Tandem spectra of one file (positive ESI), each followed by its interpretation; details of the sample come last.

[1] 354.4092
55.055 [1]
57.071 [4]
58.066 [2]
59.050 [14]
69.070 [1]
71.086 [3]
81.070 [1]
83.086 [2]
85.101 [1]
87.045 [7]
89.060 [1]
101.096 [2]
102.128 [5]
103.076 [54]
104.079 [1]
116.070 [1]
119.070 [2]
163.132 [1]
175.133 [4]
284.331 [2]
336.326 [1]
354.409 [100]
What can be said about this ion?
Low-mass fragments fit 103.076 C5H11O2+, 102.128 C6H16N+, 87.045 C4H7O2+. It comes off at 6.1 min.

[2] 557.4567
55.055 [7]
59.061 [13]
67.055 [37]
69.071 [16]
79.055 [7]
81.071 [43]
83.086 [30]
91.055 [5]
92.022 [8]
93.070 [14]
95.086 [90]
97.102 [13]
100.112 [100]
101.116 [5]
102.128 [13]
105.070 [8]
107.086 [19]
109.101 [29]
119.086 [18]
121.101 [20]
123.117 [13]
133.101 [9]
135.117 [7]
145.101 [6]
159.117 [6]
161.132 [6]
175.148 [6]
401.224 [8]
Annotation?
Low-mass fragments fit 159.117 C12H15+, 145.101 C11H13+, 135.117 C10H15+, 133.101 C10H13+, 123.117 C9H15+, 121.101 C9H13+, 119.086 C9H11+, 109.101 C8H13+, 107.086 C8H11+, 105.070 C8H9+, 102.128 C6H16N+, 100.112 C6H14N+, 97.102 C7H13+, 95.086 C7H11+, 93.070 C7H9+, 91.055 C7H7+, 83.086 C6H11+, 81.071 C6H9+, 79.055 C6H7+, 69.071 C5H9+, 59.061 C2H7N2+. It comes off at 6.1 min.

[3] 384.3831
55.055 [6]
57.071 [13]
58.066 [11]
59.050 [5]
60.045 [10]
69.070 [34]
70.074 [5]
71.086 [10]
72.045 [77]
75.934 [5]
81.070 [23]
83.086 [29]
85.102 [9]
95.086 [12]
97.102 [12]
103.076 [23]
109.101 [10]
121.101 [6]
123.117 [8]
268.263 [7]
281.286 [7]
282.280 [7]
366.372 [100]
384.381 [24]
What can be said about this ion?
Ion C24H50NO2+, likely [M+H]+ of C24H49NO2; structure open. It comes off at 6.1 min.
Peak assignments: 55.055 = C4H7+; 57.071 = C4H9+; 58.066 = C3H8N+; 59.050 = C3H7O+; 60.045 = C2H6NO+; 69.070 = C5H9+; 71.086 = C5H11+; 72.045 = C3H6NO+; 81.070 = C6H9+; 83.086 = C6H11+; 85.102 = C6H13+; 95.086 = C7H11+; 97.102 = C7H13+; 103.076 = C5H11O2+; 109.101 = C8H13+; 121.101 = C9H13+; 123.117 = C9H15+; 282.280 = C18H36NO+; 384.381 = precursor

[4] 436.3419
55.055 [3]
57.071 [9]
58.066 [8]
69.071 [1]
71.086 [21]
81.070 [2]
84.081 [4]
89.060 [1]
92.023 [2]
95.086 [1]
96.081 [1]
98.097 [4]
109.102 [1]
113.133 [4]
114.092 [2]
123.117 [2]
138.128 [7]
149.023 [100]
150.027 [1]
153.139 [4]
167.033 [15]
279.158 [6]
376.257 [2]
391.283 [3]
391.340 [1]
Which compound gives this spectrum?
Ion C26H46NO4+, likely [M+NH4]+ of C26H42O4; structure open. Class: Benzene and substituted derivatives. It comes off at 6.1 min.
Ranked candidates for C26H42O4 [M+NH4]+: 0.11 Dinonyl phthalate, CCCCCCCCCOC(=O)c1ccccc1C(=O)OCCCCCCCCC; 0.05 Octyl decyl phthalate, CCCCCCCCCCOC(=O)c1ccccc1C(=O)OCCCCCCCC; 0.04 1-O-heptyl 2-O-undecyl benzene-1,2-dicarboxylate, CCCCCCCCCCCOC(=O)c1ccccc1C(=O)OCCCCCCC; 0.03 bis(2-ethylheptyl) benzene-1,2-dicarboxylate, CCCCCC(CC)COC(=O)c1ccccc1C(=O)OCC(CC)CCCCC; 0.77 something else
Peak assignments: 57.071 = C4H9+; 71.086 = C5H11+; 149.023 = C8H5O3+; 167.033 = C8H7O4+

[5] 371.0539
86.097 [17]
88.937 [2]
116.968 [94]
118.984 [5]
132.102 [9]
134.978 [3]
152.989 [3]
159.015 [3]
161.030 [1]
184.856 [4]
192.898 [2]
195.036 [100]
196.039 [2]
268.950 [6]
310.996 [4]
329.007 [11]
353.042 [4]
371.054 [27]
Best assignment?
Reads as metal adduct ion. It comes off at 6.1 min.

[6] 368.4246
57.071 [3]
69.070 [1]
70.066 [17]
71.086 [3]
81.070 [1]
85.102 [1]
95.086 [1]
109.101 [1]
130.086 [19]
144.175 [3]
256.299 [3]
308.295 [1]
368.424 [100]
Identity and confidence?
Ion formula probably C25H54N+. It comes off at 6.1 min.

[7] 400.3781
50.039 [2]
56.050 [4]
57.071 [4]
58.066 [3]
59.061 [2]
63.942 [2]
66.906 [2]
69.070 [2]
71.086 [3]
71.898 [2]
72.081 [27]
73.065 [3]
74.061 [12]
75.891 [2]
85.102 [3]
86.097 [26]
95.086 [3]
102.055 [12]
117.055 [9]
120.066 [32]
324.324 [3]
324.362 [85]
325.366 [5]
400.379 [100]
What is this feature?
Ion formula C24H50NO3+; adduct and structure open. It comes off at 6.1 min.
Peak assignments: 56.050 = C3H6N+; 57.071 = C4H9+; 72.081 = C4H10N+; 74.061 = C3H8NO+; 86.097 = C5H12N+; 102.055 = C4H8NO2+; 117.055 = C5H9O3+; 120.066 = C4H10NO3+; 400.379 = precursor

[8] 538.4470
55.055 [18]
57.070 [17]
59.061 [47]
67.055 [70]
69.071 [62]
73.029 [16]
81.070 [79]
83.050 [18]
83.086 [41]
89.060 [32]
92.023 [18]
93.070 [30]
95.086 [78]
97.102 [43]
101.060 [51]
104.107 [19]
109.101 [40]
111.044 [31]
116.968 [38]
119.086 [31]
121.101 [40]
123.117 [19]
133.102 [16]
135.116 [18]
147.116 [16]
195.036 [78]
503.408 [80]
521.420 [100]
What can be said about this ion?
Low-mass fragments fit 133.102 C10H13+, 123.117 C9H15+, 121.101 C9H13+, 119.086 C9H11+, 111.044 C6H7O2+, 109.101 C8H13+, 104.107 C5H14NO+, 101.060 C5H9O2+, 97.102 C7H13+, 95.086 C7H11+, 93.070 C7H9+, 89.060 C4H9O2+, 83.086 C6H11+, 83.050 C5H7O+, 81.070 C6H9+, 73.029 C3H5O2+, 69.071 C5H9+, 67.055 C5H7+, 59.061 C2H7N2+, 57.070 C4H9+, 55.055 C4H7+. It comes off at 6.1 min.

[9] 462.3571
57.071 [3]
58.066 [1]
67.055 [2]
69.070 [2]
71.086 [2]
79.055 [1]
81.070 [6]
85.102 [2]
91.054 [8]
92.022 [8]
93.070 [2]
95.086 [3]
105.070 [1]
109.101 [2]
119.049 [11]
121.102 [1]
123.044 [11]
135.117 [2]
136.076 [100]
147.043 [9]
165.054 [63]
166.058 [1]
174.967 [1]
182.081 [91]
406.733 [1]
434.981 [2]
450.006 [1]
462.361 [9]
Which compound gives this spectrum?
Ion C28H48NO4+, likely [M+H]+ of C28H47NO4; structure open. Class: Carboxylic acids and derivatives. It comes off at 6.1 min.
Ranked candidates for C28H47NO4 [M+H]+: 0.12 3-(4-hydroxyphenyl)-2-(nonadecanoylamino)propanoic acid, CCCCCCCCCCCCCCCCCCC(=O)NC(Cc1ccc(O)cc1)C(=O)O (in silico); 0.88 something else
Peak assignments: 81.070 = C6H9+; 91.054 = C7H7+; 119.049 = C8H7O+; 123.044 = C7H7O2+; 136.076 = C8H10NO+; 165.054 = C9H9O3+; 182.081 = C9H12NO3+; 462.361 = precursor

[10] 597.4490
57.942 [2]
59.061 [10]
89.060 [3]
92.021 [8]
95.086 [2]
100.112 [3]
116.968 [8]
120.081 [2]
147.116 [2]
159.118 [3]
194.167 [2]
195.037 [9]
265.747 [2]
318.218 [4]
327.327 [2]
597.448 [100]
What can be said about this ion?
Low-mass fragments fit 159.118 C12H15+, 120.081 C8H10N+, 100.112 C6H14N+, 95.086 C7H11+, 89.060 C4H9O2+. It comes off at 6.1 min.

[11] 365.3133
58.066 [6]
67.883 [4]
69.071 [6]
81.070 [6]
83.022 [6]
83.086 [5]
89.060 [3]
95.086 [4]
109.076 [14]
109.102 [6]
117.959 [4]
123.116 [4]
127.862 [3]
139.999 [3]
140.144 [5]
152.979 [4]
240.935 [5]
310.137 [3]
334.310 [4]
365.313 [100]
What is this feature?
Low-mass fragments fit 140.144 C9H18N+, 109.102 C8H13+, 109.076 C6H9N2+, 95.086 C7H11+, 89.060 C4H9O2+, 83.086 C6H11+, 81.070 C6H9+, 69.071 C5H9+, 58.066 C3H8N+. It comes off at 6.1 min.

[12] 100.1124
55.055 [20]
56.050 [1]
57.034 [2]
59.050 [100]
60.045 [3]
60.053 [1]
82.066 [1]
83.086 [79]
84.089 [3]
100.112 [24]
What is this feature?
Ion formula C6H14N+; adduct and structure open. It comes off at 6.1 min.

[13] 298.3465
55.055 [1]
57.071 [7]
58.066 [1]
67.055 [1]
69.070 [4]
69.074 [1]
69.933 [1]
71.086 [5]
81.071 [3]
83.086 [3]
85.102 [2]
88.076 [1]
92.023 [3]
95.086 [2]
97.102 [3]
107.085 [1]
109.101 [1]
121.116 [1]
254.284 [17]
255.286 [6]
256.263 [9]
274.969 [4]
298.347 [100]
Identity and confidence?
Ion formula C20H44N+; adduct and structure open. It comes off at 6.1 min.

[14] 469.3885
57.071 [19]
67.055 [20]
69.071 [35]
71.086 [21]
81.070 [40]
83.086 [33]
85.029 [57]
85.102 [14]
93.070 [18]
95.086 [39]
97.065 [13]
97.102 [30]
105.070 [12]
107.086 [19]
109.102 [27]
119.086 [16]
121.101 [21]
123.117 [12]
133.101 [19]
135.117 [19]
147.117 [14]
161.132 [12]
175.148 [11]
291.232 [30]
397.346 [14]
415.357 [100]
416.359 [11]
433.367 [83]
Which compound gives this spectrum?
Ion formula probably C28H53O5+. A better scan would help confirm this. It comes off at 6.2 min.
Peak assignments: 57.071 = C4H9+; 67.055 = C5H7+; 69.071 = C5H9+; 71.086 = C5H11+; 81.070 = C6H9+; 83.086 = C6H11+; 85.029 = C4H5O2+; 85.102 = C6H13+; 93.070 = C7H9+; 95.086 = C7H11+; 97.065 = C6H9O+; 97.102 = C7H13+; 105.070 = C8H9+; 107.086 = C8H11+; 109.102 = C8H13+; 119.086 = C9H11+; 121.101 = C9H13+; 123.117 = C9H15+; 133.101 = C10H13+; 135.117 = C10H15+; 147.117 = C11H15+; 161.132 = C12H17+; 175.148 = C13H19+

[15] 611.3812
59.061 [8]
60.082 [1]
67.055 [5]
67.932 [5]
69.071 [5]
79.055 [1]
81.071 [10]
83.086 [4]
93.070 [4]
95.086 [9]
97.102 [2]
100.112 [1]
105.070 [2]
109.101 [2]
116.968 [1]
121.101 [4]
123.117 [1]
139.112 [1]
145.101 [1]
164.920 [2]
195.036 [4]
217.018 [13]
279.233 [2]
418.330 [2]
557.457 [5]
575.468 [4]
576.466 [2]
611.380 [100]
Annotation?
Low-mass fragments fit 145.101 C11H13+, 139.112 C9H15O+, 123.117 C9H15+, 121.101 C9H13+, 109.101 C8H13+, 105.070 C8H9+, 100.112 C6H14N+, 97.102 C7H13+, 95.086 C7H11+, 93.070 C7H9+, 83.086 C6H11+, 81.071 C6H9+, 79.055 C6H7+, 69.071 C5H9+, 67.055 C5H7+. It comes off at 6.2 min.

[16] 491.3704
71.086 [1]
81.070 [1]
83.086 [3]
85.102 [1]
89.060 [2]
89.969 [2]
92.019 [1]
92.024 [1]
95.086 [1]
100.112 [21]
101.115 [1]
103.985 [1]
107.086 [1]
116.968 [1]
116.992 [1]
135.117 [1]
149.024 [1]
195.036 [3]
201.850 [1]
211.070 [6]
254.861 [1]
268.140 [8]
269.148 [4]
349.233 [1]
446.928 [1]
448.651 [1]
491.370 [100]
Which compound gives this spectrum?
Ion formula probably C28H52NaO5+. This ion alone may not settle the call. It comes off at 6.2 min.

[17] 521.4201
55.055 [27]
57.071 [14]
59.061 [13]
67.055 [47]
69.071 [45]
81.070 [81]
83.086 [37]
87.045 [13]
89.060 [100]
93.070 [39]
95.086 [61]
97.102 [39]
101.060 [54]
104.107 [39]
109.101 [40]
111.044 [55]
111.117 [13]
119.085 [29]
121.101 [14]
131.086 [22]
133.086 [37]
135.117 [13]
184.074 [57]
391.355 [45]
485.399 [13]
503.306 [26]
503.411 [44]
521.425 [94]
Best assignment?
Precursor loses H2O to 503.411. Low-mass fragments fit 135.117 C10H15+, 133.086 C6H13O3+, 131.086 C10H11+, 121.101 C9H13+, 119.085 C9H11+, 111.117 C8H15+, 111.044 C6H7O2+, 109.101 C8H13+, 104.107 C5H14NO+, 101.060 C5H9O2+, 97.102 C7H13+, 95.086 C7H11+, 93.070 C7H9+, 89.060 C4H9O2+, 87.045 C4H7O2+, 83.086 C6H11+, 81.070 C6H9+, 69.071 C5H9+, 67.055 C5H7+, 59.061 C2H7N2+, 55.055 C4H7+. It comes off at 6.2 min.

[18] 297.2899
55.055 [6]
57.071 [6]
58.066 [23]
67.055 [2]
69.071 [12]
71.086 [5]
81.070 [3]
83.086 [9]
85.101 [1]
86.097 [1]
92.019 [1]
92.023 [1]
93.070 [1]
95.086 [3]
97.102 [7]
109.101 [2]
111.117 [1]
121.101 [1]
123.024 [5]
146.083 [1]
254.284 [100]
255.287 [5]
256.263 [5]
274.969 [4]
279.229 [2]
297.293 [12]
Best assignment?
Ion formula probably C18H37N2O+. It comes off at 6.2 min.

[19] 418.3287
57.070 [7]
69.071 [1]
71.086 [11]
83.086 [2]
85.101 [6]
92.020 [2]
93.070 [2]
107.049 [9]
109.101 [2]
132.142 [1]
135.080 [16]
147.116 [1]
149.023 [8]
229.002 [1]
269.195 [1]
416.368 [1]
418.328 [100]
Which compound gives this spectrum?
Ion C24H45NNaO3+, likely [M+Na]+ of C24H45NO3; structure open. Class: Carboxylic acids and derivatives. This ion alone may not settle the call. It comes off at 6.2 min.
Peak assignments: 57.070 = C4H9+; 69.071 = C5H9+; 71.086 = C5H11+; 83.086 = C6H11+; 85.101 = C6H13+; 93.070 = C7H9+; 107.049 = C7H7O+; 109.101 = C8H13+; 135.080 = C9H11O+; 147.116 = C11H15+; 418.328 = precursor

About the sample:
Organism: Homo sapiens
MS platform: Q-Exactive MS
Study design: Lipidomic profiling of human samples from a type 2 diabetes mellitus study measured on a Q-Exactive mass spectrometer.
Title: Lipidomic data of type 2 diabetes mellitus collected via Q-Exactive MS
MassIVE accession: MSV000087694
